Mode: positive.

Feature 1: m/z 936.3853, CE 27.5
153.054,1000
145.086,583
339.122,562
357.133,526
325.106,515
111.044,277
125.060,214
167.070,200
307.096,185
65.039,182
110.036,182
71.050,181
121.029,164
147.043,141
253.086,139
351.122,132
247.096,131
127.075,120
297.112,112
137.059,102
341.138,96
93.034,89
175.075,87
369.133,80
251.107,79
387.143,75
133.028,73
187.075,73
Low-mass fragments fit 127.075 C7H11O2+, 111.044 C6H7O2+, 93.034 C6H5O+, 71.050 C4H7O+, 65.039 C5H5+. No formula scored well. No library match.

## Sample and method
Species named by the depositors: Clematis chinensis
MS platform: Q Exactive
Title: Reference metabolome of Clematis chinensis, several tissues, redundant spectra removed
